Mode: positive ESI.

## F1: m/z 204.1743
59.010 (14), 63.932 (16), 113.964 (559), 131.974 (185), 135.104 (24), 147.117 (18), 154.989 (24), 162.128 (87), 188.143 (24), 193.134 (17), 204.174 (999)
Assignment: Mass differences fit C3H6 to 162.128. Tentative composition C14H22N+. This scan alone may not settle the call. Retention time: 568 s.

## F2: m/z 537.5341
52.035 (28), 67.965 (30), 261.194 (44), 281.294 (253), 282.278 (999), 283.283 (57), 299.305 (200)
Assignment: Tentatively N-[2-(hexadecanoylamino)ethyl]hexadecanamide, CCCCCCCCCCCCCCCC(=O)NCCNC(=O)CCCCCCCCCCCCCCC or a related isomer (C34H68N2O2, [M+H]+). Likely class: Fatty Acyls. Retention time: 569 s.
Structure candidates for C34H68N2O2 [M+H]+, most likely first: N-[2-(hexadecanoylamino)ethyl]hexadecanamide, CCCCCCCCCCCCCCCC(=O)NCCNC(=O)CCCCCCCCCCCCCCC 68%; something else 32%

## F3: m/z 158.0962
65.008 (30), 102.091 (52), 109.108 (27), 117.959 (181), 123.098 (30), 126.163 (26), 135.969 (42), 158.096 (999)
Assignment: Likely inorganic or metal-containing ion. This scan alone may not settle the call. Retention time: 570 s.

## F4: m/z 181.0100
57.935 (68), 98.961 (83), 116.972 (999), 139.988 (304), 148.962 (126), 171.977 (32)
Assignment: Likely inorganic or metal-containing ion. Retention time: 571 s.

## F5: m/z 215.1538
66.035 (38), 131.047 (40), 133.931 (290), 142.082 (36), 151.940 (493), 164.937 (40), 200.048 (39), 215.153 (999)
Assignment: Tentative composition C14H19N2+. This ion alone may not settle the call. Retention time: 574 s.

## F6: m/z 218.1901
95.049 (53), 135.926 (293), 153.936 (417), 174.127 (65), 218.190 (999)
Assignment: Tentative composition C15H24N+. This scan alone may not settle the call. Retention time: 575 s.

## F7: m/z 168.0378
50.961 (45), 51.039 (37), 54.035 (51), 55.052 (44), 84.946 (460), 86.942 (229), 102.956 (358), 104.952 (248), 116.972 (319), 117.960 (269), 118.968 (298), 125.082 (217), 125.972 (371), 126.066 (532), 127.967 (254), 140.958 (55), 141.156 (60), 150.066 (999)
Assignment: Likely inorganic or metal-containing ion. This scan alone may not settle the call. Retention time: 577 s.

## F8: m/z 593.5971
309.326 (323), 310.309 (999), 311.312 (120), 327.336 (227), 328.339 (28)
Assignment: Likely CCCCCCCCCCCCCCCCCC(=O)NCCNC(=O)CCCCCCCCCCCCCCCCC or a close isomer (C38H76N2O2, [M+H]+). Likely class: Fatty Acyls. Retention time: 577 s.
Structure candidates for C38H76N2O2 [M+H]+, most likely first: CCCCCCCCCCCCCCCCCC(=O)NCCNC(=O)CCCCCCCCCCCCCCCCC 75%; something else 25%

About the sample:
Organism: Rattus
Mass spectrometer: Q Exactive
Preparation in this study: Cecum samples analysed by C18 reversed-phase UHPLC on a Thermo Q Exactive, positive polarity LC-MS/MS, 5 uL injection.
Material: cecum
Method: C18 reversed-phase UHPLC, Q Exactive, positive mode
Project: SEED - Rat Cecum
Tags: SEED, CMI, rat, cecum
